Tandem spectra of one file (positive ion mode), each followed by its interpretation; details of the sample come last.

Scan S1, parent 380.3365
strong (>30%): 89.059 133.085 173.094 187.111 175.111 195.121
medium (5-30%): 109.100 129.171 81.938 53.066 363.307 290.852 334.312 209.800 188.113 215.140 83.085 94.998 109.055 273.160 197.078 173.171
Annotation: Likely 3,6,9,12-Tetraoxatetracosan-1-ol, CCCCCCCCCCCCOCCOCCOCCOCCO or a close isomer (C20H42O5, [M+NH4]+). It comes off at 10.6 min.

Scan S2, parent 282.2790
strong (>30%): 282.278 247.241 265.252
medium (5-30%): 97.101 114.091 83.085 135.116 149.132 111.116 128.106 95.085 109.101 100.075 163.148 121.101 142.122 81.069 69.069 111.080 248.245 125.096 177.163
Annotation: A weak lead: FA 18:1 amide, C18H35NO, [M+H]+. (p = 0.52). It comes off at 10.7 min.
Peak formulas, by exact mass: 69.069: C5H9+ | 81.069: C6H9+ | 83.085: C6H11+ | 95.085: C7H11+ | 97.101: C7H13+ | 100.075: C5H10NO+ | 109.101: C8H13+ | 111.080: C7H11O+ | 111.116: C8H15+ | 114.091: C6H12NO+ | 121.101: C9H13+ | 125.096: C8H13O+ | 128.106: C7H14NO+ | 135.116: C10H15+ | 142.122: C8H16NO+ | 149.132: C11H17+ | 247.241: C18H31+ (loss of H2O + NH3) | 265.252: C18H33O+ (loss of NH3) | 282.278: C18H36NO+ precursor

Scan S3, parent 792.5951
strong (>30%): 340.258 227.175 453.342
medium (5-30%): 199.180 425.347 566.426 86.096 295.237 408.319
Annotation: Ion formula probably C42H78N7O7+. (p = 0.61). It comes off at 10.7 min.
Possible structures for C42H77N7O7 [M+H]+ (probability): CC(C)CC1NC(=O)C(CC(C)C)NC(=O)C(CC(C)C)NC(=O)C(CC(C)C)NC(=O)C(CC(C)C)NC(=O)C(CC(C)C)NC(=O)C(CC(C)C)NC1=O (in silico): 14% | something else: 86%
Peak formulas, by exact mass: 86.096: C5H12N+ | 199.180: C11H23N2O+ | 227.175: C12H23N2O2+ | 295.237: C17H31N2O2+ | 340.258: C18H34N3O3+ | 408.319: C23H42N3O3+ | 425.347: C23H45N4O3+ | 453.342: C24H45N4O4+ | 566.426: C30H56N5O5+

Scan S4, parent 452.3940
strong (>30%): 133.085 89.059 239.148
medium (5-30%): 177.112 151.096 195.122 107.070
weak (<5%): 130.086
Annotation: [M+NH4]+ of C24H50O6; a weak lead is CCCCCCCCCCCCCCOCCOCCOCCOCCOCCO or something close to it. Class: Organooxygen compounds. (p = 0.66). It comes off at 10.8 min.
Possible structures for C24H50O6 [M+NH4]+ (probability): CCCCCCCCCCCCCCOCCOCCOCCOCCOCCO: 66% | something else: 34%
Peak formulas, by exact mass: 107.070: C4H11O3+ | 151.096: C6H15O4+ | 195.122: C8H19O5+ | 239.148: C10H23O6+

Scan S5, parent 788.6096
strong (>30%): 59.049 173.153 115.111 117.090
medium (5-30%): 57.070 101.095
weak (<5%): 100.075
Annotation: Ion C40H86NO13+, likely [M+NH4]+ of C40H82O13; structure open. Class: Organooxygen compounds. (p = 0.87). It comes off at 10.8 min.
Possible structures for C40H82O13 [M+NH4]+ (probability): CCCCOCC(C)OCC(C)OCC(C)OCC(C)OCC(C)OCC(C)OCC(C)OCC(C)OCC(C)OCC(C)OCC(C)OCC(C)O: 40% | CCCCOC(C)COC(C)COC(C)COC(C)COC(C)COC(C)COC(C)COC(C)COC(C)COC(C)COC(C)COC(C)CO: 26% | something else: 34%
Peak formulas, by exact mass: 57.070: C4H9+ | 59.049: C3H7O+ | 101.095: C6H13O+ | 115.111: C7H15O+ | 117.090: C6H13O2+ | 173.153: C10H21O2+

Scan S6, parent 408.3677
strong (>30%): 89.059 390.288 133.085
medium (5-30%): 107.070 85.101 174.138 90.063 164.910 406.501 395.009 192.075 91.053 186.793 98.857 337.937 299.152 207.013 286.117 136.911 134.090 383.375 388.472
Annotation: Ion formula C22H50NO5+; adduct and structure open. A better scan would help confirm this. It comes off at 10.9 min.

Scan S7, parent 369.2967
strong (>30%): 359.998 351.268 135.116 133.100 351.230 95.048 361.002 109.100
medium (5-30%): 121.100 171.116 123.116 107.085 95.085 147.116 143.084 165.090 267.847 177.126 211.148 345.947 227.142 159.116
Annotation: Ion formula probably C20H42NaO4+. Another ion of the same compound would help confirm this. It comes off at 10.9 min.

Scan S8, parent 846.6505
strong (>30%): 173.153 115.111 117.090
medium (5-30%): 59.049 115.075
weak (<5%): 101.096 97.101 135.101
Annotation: Ion C43H92NO14+, likely [M+NH4]+ of C43H88O14; structure open. Class: Organooxygen compounds. (p = 0.82). It comes off at 11.0 min.
Possible structures for C43H88O14 [M+NH4]+ (probability): CCCCOCC(C)OCC(C)OCC(C)OCC(C)OCC(C)OCC(C)OCC(C)OCC(C)OCC(C)OCC(C)OCC(C)OCC(C)OCC(C)O (in silico): 17% | CCCCOC(C)COC(C)COC(C)COC(C)COC(C)COC(C)COC(C)COC(C)COC(C)COC(C)COC(C)COC(C)COC(C)CO: 9% | something else: 74%
Peak formulas, by exact mass: 59.049: C3H7O+ | 97.101: C7H13+ | 101.096: C6H13O+ | 115.075: C6H11O2+ | 115.111: C7H15O+ | 117.090: C6H13O2+ | 135.101: C6H15O3+ | 173.153: C10H21O2+

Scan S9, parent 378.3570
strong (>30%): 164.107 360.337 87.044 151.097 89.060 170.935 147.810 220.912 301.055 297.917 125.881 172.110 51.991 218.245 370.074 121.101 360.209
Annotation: Ion formula probably C21H48NO4+. Another ion of the same compound would help confirm this. It comes off at 11.1 min.

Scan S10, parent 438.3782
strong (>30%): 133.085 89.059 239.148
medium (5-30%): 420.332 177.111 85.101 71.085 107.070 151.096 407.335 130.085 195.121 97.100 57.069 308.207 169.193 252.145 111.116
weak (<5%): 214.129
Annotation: Ion C23H52NO6+, likely [M+NH4]+ of C23H48O6; structure open. Class: Organooxygen compounds. (p = 0.75). It comes off at 11.1 min.
Possible structures for C23H48O6 [M+NH4]+ (probability): 2-[2-[2-[2-(2-tridecoxyethoxy)ethoxy]ethoxy]ethoxy]ethanol, CCCCCCCCCCCCCOCCOCCOCCOCCOCCO: 38% | CCCCCCCCC(CCCC)OCCOCCOCCOCCOCCO: 4% | CCCCCCCC(CCCCC)OCCOCCOCCOCCOCCO: 3% | something else: 55%
Peak formulas, by exact mass: 57.069: C4H9+ | 71.085: C5H11+ | 85.101: C6H13+ | 97.100: C7H13+ | 107.070: C4H11O3+ | 111.116: C8H15+ | 151.096: C6H15O4+ | 169.193: C12H25+ | 195.121: C8H19O5+ | 239.148: C10H23O6+ | 407.335: C22H47O6+ (loss of CH5N)

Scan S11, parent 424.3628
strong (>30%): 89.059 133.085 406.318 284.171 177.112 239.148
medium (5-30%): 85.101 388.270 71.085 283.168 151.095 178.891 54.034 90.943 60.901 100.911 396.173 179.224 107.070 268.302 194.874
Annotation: Likely Laureth-5, CCCCCCCCCCCCOCCOCCOCCOCCOCCO or a close isomer (C22H46O6, [M+NH4]+). Class: Organooxygen compounds. (p = 0.77). It comes off at 11.1 min.
Possible structures for C22H46O6 [M+NH4]+ (probability): Laureth-5, CCCCCCCCCCCCOCCOCCOCCOCCOCCO: 77% | something else: 23%
Peak formulas, by exact mass: 71.085: C5H11+ | 85.101: C6H13+ | 107.070: C4H11O3+ | 151.095: C6H15O4+ | 239.148: C10H23O6+

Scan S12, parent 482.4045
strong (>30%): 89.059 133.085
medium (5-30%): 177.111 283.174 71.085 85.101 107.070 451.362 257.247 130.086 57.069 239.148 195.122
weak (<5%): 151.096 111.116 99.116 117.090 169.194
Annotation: Ion C25H56NO7+, likely [M+NH4]+ of C25H52O7; structure open. Class: Organooxygen compounds. (p = 0.86). It comes off at 11.2 min.
Possible structures for C25H52O7 [M+NH4]+ (probability): CCCCCCCCCCCCCOCCOCCOCCOCCOCCOCCO: 14% | CCCCCCCCCCCC(C)OCCOCCOCCOCCOCCOCCO (in silico): 8% | something else: 78%
Peak formulas, by exact mass: 57.069: C4H9+ | 71.085: C5H11+ | 85.101: C6H13+ | 99.116: C7H15+ | 107.070: C4H11O3+ | 111.116: C8H15+ | 117.090: C6H13O2+ | 151.096: C6H15O4+ | 169.194: C12H25+ | 195.122: C8H19O5+ | 239.148: C10H23O6+ | 257.247: C16H33O2+ | 283.174: C12H27O7+ | 451.362: C24H51O7+ (loss of CH5N)

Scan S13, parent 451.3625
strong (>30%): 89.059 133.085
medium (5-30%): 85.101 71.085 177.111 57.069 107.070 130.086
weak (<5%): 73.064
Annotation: [M+H]+ of C24H50O7; a weak lead is Hexaethylene glycol monododecyl ether, CCCCCCCCCCCCOCCOCCOCCOCCOCCOCCO or something close to it. Class: Organooxygen compounds. (p = 0.55). It comes off at 11.2 min.
Possible structures for C24H50O7 [M+H]+ (probability): Hexaethylene glycol monododecyl ether, CCCCCCCCCCCCOCCOCCOCCOCCOCCOCCO: 55% | something else: 45%
Peak formulas, by exact mass: 57.069: C4H9+ | 71.085: C5H11+ | 73.064: C4H9O+ | 85.101: C6H13+ | 107.070: C4H11O3+

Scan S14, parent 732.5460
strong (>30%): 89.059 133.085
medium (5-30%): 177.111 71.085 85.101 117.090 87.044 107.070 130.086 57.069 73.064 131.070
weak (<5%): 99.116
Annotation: [M+NH4]+ of C36H74O13; a weak lead is CCCCCCCCCCCCOCCOCCOCCOCCOCCOCCOCCOCCOCCOCCOCCOCCO or something close to it. Class: Organooxygen compounds. (p = 0.53). It comes off at 11.4 min.
Possible structures for C36H74O13 [M+NH4]+ (probability): CCCCCCCCCCCCOCCOCCOCCOCCOCCOCCOCCOCCOCCOCCOCCOCCO: 41% | something else: 59%
Peak formulas, by exact mass: 57.069: C4H9+ | 71.085: C5H11+ | 73.064: C4H9O+ | 85.101: C6H13+ | 87.044: C4H7O2+ | 89.059: C4H9O2+ | 99.116: C7H15+ | 107.070: C4H11O3+ | 117.090: C6H13O2+ | 131.070: C6H11O3+ | 133.085: C6H13O3+ | 177.111: C8H17O4+

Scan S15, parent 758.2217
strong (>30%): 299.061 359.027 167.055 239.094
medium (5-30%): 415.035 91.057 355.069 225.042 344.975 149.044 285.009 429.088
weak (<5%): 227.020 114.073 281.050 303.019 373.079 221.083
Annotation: Reads as siloxane background ion. (p = 0.95). It comes off at 11.6 min.

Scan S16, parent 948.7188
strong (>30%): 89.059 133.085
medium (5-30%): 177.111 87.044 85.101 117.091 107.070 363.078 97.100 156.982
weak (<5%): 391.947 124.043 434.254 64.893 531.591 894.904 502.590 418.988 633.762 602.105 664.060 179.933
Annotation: Ion C48H102NO16+, likely [M+NH4]+ of C48H98O16; structure open. (p = 0.85). It comes off at 11.7 min.
Possible structures for C48H98O16 [M+NH4]+ (probability): CCCCCCCCCCCCCCCCCCOCCOCCOCCOCCOCCOCCOCCOCCOCCOCCOCCOCCOCCOCCOCCO: 48% | something else: 52%
Peak formulas, by exact mass: 85.101: C6H13+ | 87.044: C4H7O2+ | 89.059: C4H9O2+ | 97.100: C7H13+ | 107.070: C4H11O3+ | 117.091: C6H13O2+ | 133.085: C6H13O3+ | 177.111: C8H17O4+ | 434.254: C24H36NO6+

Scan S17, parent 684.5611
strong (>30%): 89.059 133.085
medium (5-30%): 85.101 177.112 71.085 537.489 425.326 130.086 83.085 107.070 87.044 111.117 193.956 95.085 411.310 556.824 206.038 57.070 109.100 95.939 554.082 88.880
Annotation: [M+NH4]+ of C36H74O10; a weak lead is CCCCCCCCCCCCCCCCCCOCCOCCOCCOCCOCCOCCOCCOCCOCCO or something close to it. Class: Organooxygen compounds. (p = 0.68). It comes off at 11.8 min.
Possible structures for C36H74O10 [M+NH4]+ (probability): CCCCCCCCCCCCCCCCCCOCCOCCOCCOCCOCCOCCOCCOCCOCCO: 68% | something else: 32%
Peak formulas, by exact mass: 57.070: C4H9+ | 71.085: C5H11+ | 83.085: C6H11+ | 85.101: C6H13+ | 87.044: C4H7O2+ | 95.085: C7H11+ | 107.070: C4H11O3+ | 109.100: C8H13+ | 111.117: C8H15+

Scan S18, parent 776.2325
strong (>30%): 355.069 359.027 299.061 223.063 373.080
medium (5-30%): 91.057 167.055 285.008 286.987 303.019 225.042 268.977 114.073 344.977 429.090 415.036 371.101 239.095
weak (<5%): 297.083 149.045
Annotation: Reads as siloxane background ion. (p = 0.95). It comes off at 12.0 min.

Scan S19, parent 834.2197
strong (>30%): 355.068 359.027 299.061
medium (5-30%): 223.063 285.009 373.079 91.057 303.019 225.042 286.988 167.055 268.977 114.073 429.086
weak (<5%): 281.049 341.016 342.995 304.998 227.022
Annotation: Reads as siloxane background ion. (p = 0.95). It comes off at 12.0 min.

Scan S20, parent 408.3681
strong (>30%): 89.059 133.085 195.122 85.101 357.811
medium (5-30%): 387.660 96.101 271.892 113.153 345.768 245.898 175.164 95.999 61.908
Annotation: Ion formula probably C22H50NO5+. (p = 0.51). It comes off at 12.5 min.
Possible structures for C22H46O5 [M+NH4]+ (probability): 2-[2-[2-(2-tetradecoxyethoxy)ethoxy]ethoxy]ethanol, CCCCCCCCCCCCCCOCCOCCOCCOCCO: 43% | something else: 57%
Peak formulas, by exact mass: 85.101: C6H13+ | 195.122: C8H19O5+

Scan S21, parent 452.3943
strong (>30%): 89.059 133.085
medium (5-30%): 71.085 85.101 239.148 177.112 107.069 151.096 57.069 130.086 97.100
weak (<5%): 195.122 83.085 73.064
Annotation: [M+NH4]+ of C24H50O6; a weak lead is CCCCCCCCCCCCCCOCCOCCOCCOCCOCCO or something close to it. Class: Organooxygen compounds. (p = 0.66). It comes off at 12.6 min.
Possible structures for C24H50O6 [M+NH4]+ (probability): CCCCCCCCCCCCCCOCCOCCOCCOCCOCCO: 66% | something else: 34%
Peak formulas, by exact mass: 57.069: C4H9+ | 71.085: C5H11+ | 73.064: C4H9O+ | 83.085: C6H11+ | 85.101: C6H13+ | 97.100: C7H13+ | 107.069: C4H11O3+ | 151.096: C6H15O4+ | 195.122: C8H19O5+ | 239.148: C10H23O6+

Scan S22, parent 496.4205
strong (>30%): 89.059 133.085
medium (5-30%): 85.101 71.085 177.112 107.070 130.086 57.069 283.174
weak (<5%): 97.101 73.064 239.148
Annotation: [M+NH4]+ of C26H54O7; a weak lead is 3,6,9,12,15,18-Hexaoxadotriacontan-1-ol, CCCCCCCCCCCCCCOCCOCCOCCOCCOCCOCCO or something close to it. Class: Organooxygen compounds. (p = 0.52). It comes off at 12.6 min.
Possible structures for C26H54O7 [M+NH4]+ (probability): 3,6,9,12,15,18-Hexaoxadotriacontan-1-ol, CCCCCCCCCCCCCCOCCOCCOCCOCCOCCOCCO: 40% | something else: 60%
Peak formulas, by exact mass: 57.069: C4H9+ | 71.085: C5H11+ | 73.064: C4H9O+ | 85.101: C6H13+ | 97.101: C7H13+ | 107.070: C4H11O3+ | 239.148: C10H23O6+ | 283.174: C12H27O7+

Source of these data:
Source given for the study: environmental samples
MS platform: LTQ Orbitrap Elite
This injection: setting: coastal pier, diel sampling; method: positive mode DDA LC-MS/MS, LTQ Orbitrap Elite; material: seawater dissolved organic matter; extract: PPL solid-phase extraction
Project: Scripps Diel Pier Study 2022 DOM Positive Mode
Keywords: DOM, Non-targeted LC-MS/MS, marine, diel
